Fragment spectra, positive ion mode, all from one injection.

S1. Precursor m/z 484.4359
62.060:8[C2H8NO+] 73.028:28[C3H5O2+] 102.091:18[C5H12NO+] 123.117:8[C9H15+] 129.091:8[C7H13O2+] 283.263:38[C18H35O2+] 300.290:8[C18H38NO2+] 340.321:82[C21H42NO2+] 341.324:11 484.436:100[C29H58NO4+ (precursor)]
Interpretation: Best ion formula, uncertain: C29H58NO4+. (p = 0.88). tR 7.2 min.

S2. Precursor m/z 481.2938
308.295:1 355.224:29[C21H32NaO3+] 356.227:3 396.250:1 413.183:1 481.292:100[C28H42NaO5+ (precursor)]
Interpretation: C28H42NaO5+; most likely C28H42O5 as [M+Na]+. No structure assigned. Likely class: Prenol lipids. (p = 0.83). tR 7.3 min.
Possible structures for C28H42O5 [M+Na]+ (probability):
Chaxine B, CC(C)C(C)C=CC(C)C1CCC2C(=CC(=O)OC3(C)CCC(O)CC3=O)C(=O)CCC21C (30%)
CC(C)C(C)C=CC(C)C1CCC2C(=CC(=O)OC3CCC(C)(O)C(=O)C3)C(=O)CCC21C (5%)
other (65%)

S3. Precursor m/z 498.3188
60.045:56[C2H6NO+] 81.070:4[C6H9+] 95.086:5[C7H11+] 184.170:4 198.113:7[C10H16NO3+] 220.094:100[C10H15NNaO3+] 221.098:5 282.279:12[C18H36NO+] 300.290:13[C18H38NO2+] 301.214:6[C18H30NaO2+]
Interpretation: Best ion formula, uncertain: C28H45NNaO5+. This ion alone may not settle the call. (p = 0.58). tR 7.3 min.

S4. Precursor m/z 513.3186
60.045:3 89.060:3 133.086:2 170.154:3 229.084:2[C12H14NaO3+] 256.191:4 261.110:7[C13H18NaO4+] 379.327:6 385.235:12[C22H34NaO4+] 513.319:100[C29H46NaO6+ (precursor)]
Interpretation: Best ion formula, uncertain: C29H46NaO6+. (p = 0.77). tR 7.3 min.

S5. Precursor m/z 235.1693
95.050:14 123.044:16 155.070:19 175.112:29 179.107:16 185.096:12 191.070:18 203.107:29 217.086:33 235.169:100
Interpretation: Best ion formula, uncertain: C15H23O2+. tR 7.3 min.

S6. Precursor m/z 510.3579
69.070:8[C5H9+] 157.101:16[C12H13+] 159.117:17[C12H15+] 171.117:6[C13H15+] 253.195:3 377.320:100[C28H41+] 378.324:15
Interpretation: Best ion formula, uncertain: C32H48NO4+. (p = 0.88). tR 7.4 min.

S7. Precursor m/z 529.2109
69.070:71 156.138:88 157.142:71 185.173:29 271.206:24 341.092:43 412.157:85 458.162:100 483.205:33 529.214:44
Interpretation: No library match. Tentative formulas, best first: C32H30N2NaO4+ (score 0.50, explains 81%). Top candidate: [M+Na]+ of C32H30N2O4. If C32H30N2NaO4+: fragments: 483.205 C31H28N2NaO2+, 341.092 C21H13N2O3+, 156.138 C9H18NO+, 69.070 C5H9+. Precursor loses CH2O2 to 483.205. tR 7.4 min.

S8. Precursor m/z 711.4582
177.052:42[C8H10NaO3+] 367.224:100[C22H32NaO3+] 368.227:13
Interpretation: Best ion formula, uncertain: C44H64NaO6+. Likely class: Prenol lipids. (p = 0.72). tR 7.4 min.

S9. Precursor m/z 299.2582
57.070:65[C4H9+] 62.060:100 69.070:57[C5H9+] 71.086:69[C5H11+] 81.070:73[C6H9+] 83.086:70[C6H11+] 95.086:76[C7H11+] 97.101:68[C7H13+] 109.101:46[C8H13+] 245.226:36[C18H29+ loss of 3 H2O]
Interpretation: C18H35O3+; most likely C18H34O3 as [M+H]+. No structure assigned. Likely class: Fatty Acyls. (p = 0.83). tR 7.4 min.
Possible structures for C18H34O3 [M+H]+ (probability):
9-Oxooctadecanoic acid, CCCCCCCCCC(=O)CCCCCCCC(=O)O (46%)
10-Oxooctadecanoic acid, CCCCCCCCC(=O)CCCCCCCCC(=O)O (5%)
FA 18:1+1O, CCCCCCCCC1OC1CCCCCCCC(=O)O (4%)
other (45%)

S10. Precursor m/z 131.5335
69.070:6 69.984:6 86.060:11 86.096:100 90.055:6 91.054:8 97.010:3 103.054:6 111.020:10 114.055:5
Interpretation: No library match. Formula: undetermined. tR 7.4 min.

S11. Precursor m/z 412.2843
170.118:17[C9H16NO2+] 182.118:67[C10H16NO2+] 196.097:11[C10H14NO3+] 213.164:15[C16H21+] 214.107:100 217.195:9[C16H25+] 225.164:9[C17H21+] 231.174:9[C16H23O+] 394.274:28[C26H36NO2+ loss of H2O] 412.285:60[C26H38NO3+ (precursor)]
Interpretation: Ion formula C26H38NO3+; adduct and structure open. Likely class: Prenol lipids. (p = 0.99). tR 7.4 min.

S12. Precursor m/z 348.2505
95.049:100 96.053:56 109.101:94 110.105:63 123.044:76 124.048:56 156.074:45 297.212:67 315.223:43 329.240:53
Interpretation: Ion formula C19H35NNaO3+; adduct and structure open. This ion alone may not settle the call. tR 7.4 min.

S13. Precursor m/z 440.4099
62.060:15[C2H8NO+] 69.070:14[C5H9+] 81.070:13[C6H9+] 196.097:27 201.164:56[C15H21+] 283.263:35[C18H35O2+] 340.321:63[C21H42NO2+] 382.238:16 400.248:32 440.410:100[C27H54NO3+ (precursor)]
Interpretation: Best ion formula, uncertain: C27H54NO3+. (p = 0.56). tR 7.4 min.
Possible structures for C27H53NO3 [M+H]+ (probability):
CCCCCCCCCCCCCCCC(=O)OCCN1C(C)(C)CC(O)CC1(C)C (in silico) (14%)
other (86%)

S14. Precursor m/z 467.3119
69.070:6[C5H9+] 81.070:5[C6H9+] 95.086:5[C7H11+] 109.101:7[C8H13+] 154.086:5 391.300:7[C28H39O+ loss of H5NaO3] 422.160:10 425.305:5[C28H41O3+ loss of H3NaO] 426.227:5 467.314:100[C28H44NaO4+ (precursor)]
Interpretation: Best ion formula, uncertain: C28H44NaO4+. This ion alone may not settle the call. (p = 0.58). tR 7.4 min.

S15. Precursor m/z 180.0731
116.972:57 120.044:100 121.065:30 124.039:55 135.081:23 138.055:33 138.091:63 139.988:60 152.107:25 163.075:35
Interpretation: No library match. Formula: undetermined. tR 7.4 min.

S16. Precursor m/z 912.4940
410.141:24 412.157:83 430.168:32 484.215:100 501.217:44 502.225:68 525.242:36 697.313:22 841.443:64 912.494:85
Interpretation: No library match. Formula: undetermined. tR 7.5 min.

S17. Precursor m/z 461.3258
57.070:22[C4H9+] 69.070:100[C5H9+] 83.086:32[C6H11+] 125.133:20[C9H17+] 143.070:42[C7H11O3+] 145.065:18[C10H9O+] 159.080:22[C11H11O+] 365.275:44 425.293:57 443.302:32
Interpretation: Best ion formula, uncertain: C28H45O5+. (p = 0.63). tR 7.5 min.

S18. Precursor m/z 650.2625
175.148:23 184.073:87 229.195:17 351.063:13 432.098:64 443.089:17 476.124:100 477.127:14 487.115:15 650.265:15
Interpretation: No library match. Tentative formulas, best first: C32H44NO11S+ (score 0.11, explains 92%). tR 7.5 min.

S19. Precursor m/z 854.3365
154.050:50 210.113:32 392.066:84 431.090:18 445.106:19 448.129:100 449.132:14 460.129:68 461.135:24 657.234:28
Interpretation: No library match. Formula: undetermined. Fragments with one fitting formula: 154.050 C7H8NO3+. tR 7.5 min.

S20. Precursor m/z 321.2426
69.070:3[C5H9+] 81.070:4[C6H9+] 95.086:5[C7H11+] 123.080:14[C8H11O+] 179.143:50[C12H19O+] 180.146:3 265.180:15[C16H25O3+ loss of C4H8] 280.263:4 303.232:5[C20H31O2+ loss of H2O] 321.242:100[C20H33O3+ (precursor)]
Interpretation: Tentatively the lipid FA 20:4;O (C20H32O3, [M+H]+). (p = 0.53). tR 7.5 min.

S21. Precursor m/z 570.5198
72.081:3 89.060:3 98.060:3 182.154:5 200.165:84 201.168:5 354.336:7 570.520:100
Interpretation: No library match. Tentative formulas, best first: C33H68N3O4+ (score 0.21, explains 85%). tR 7.5 min.

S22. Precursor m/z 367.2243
168.102:6 169.105:5 177.052:81[C8H10NaO3+] 178.056:4 198.113:25 199.116:27 200.118:5 218.079:4 367.224:100[C22H32NaO3+ (precursor)]
Interpretation: Best ion formula, uncertain: C22H32NaO3+. Likely class: Prenol lipids. (p = 0.81). tR 7.5 min.
Possible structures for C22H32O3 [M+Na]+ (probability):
Tricycloalternarene 4a, COC1CCC(=O)C2=C1OC1(C)CC=C(C(C)CCC=C(C)C)C1C2 (18%)
Tricycloalternarene 4b, COC1CCC2=C(CC3C(C(C)CCC=C(C)C)=CCC3(C)O2)C1=O (16%)
other (66%)

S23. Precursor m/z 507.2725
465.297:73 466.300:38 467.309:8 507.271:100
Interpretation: Ion formula C29H40NaO6+; adduct and structure open. This ion alone may not settle the call. Some main peaks are unassigned, so the spectrum may be mixed. tR 7.5 min.

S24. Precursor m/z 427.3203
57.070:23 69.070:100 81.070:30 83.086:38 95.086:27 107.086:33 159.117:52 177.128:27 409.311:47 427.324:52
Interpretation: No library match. Formula: undetermined. Precursor loses H2O to 409.311. Fragments with one fitting formula: 159.117 C12H15+, 107.086 C8H11+, 95.086 C7H11+, 83.086 C6H11+, 81.070 C6H9+, 69.070 C5H9+, 57.070 C4H9+. tR 7.6 min.

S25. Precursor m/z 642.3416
107.049:8[C7H7O+] 133.065:11[C9H9O+] 135.080:92[C9H11O+] 147.080:6[C10H11O+] 161.096:9[C11H13O+] 173.096:12[C12H13O+] 191.107:100[C12H15O2+] 192.110:6 325.180:9[C21H25O3+] 475.247:11[C30H35O5+]
Interpretation: [M+NH4]+ of C39H44O7, probably CC(C)(c1ccc(OCC(O)COc2ccc(C(C)(C)c3ccc(OCC4CO4)cc3)cc2)cc1)c1ccc(OCC2CO2)cc1. Likely class: Benzene and substituted derivatives. (p = 0.70). tR 7.6 min.
Possible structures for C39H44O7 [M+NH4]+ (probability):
CC(C)(c1ccc(OCC(O)COc2ccc(C(C)(C)c3ccc(OCC4CO4)cc3)cc2)cc1)c1ccc(OCC2CO2)cc1 (70%)
other (30%)

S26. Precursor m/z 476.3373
57.070:15[C4H9+] 69.070:68[C5H9+] 81.070:7[C6H9+] 83.086:21[C6H11+] 125.132:27[C9H17+] 127.075:13[C7H11O2+] 191.107:8[C12H15O2+] 315.232:100[C21H31O2+] 316.235:13 333.242:8[C21H33O3+]
Interpretation: Tentatively Chaxine B, CC(C)C(C)C=CC(C)C1CCC2C(=CC(=O)OC3(C)CCC(O)CC3=O)C(=O)CCC21C or a related isomer (C28H42O5, [M+NH4]+). (p = 0.51). tR 7.6 min.
Possible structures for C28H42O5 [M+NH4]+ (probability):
Chaxine B, CC(C)C(C)C=CC(C)C1CCC2C(=CC(=O)OC3(C)CCC(O)CC3=O)C(=O)CCC21C (33%)
CC(C)C(C)C=CC(C)C1CCC2C(=CC(=O)OC3CCC(C)(O)C(=O)C3)C(=O)CCC21C (14%)
other (53%)

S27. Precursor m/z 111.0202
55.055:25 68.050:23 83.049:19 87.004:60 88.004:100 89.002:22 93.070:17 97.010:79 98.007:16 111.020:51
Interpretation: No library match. Formula: undetermined. tR 7.6 min.

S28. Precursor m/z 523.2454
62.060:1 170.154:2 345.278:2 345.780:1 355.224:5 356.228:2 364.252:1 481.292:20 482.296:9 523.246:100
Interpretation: Ion formula C29H40KO6+; adduct and structure open. This ion alone may not settle the call. tR 7.6 min.

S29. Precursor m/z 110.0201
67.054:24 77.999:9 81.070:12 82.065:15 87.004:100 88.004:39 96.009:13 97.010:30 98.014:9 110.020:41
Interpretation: Probably not a sample metabolite as such: magnesium adduct ion, MgC2H4N3O+. This scan alone may not settle the call. (p = 0.89). tR 7.6 min.

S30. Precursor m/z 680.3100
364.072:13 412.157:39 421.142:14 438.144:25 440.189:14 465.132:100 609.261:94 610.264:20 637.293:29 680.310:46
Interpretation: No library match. Formula: undetermined. tR 7.6 min.

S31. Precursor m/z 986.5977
85.065:7[C5H9O+] 111.080:5[C7H11O+] 133.101:100[C10H13+] 135.080:6[C9H11O+] 149.096:22[C10H13O+] 153.091:9[C9H13O2+] 171.102:18[C9H15O3+] 189.112:20[C9H17O4+] 337.201:10[C19H29O5+] 485.289:17[C29H41O6+]
Interpretation: [2M+NH4]+ of C29H40O6, probably CCCc1ccc(C2OC(C(O)CO)C3OC(c4ccc(CCC)cc4)OC(CCC)C3O2)cc1. Likely class: Benzene and substituted derivatives. This ion alone may not settle the call. (p = 0.75). tR 7.6 min.

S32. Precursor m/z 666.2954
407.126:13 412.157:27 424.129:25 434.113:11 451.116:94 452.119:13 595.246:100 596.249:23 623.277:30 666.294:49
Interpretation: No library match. Formula: undetermined. tR 7.6 min.

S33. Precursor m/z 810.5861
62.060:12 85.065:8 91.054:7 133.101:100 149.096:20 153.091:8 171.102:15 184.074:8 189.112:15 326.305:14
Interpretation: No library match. Formula: undetermined. Fragments with one fitting formula: 171.102 C9H15O3+, 149.096 C10H13O+, 133.101 C10H13+, 91.054 C7H7+, 85.065 C5H9O+, 62.060 C2H8NO+. tR 7.6 min.

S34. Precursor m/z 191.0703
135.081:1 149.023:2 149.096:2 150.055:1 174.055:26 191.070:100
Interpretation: Probably not a sample metabolite as such: calcium adduct ion, CaC5H15N2O3+. This scan alone may not settle the call. (p = 0.73). tR 7.6 min.

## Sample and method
Sample origin: Alternaria
Instrument: Q Exactive
Material: fungal culture extract
Method: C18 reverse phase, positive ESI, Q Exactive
Time: 3 weeks
Extract: ethyl acetate
Study: Chemical and Genetic Fungal Diversity
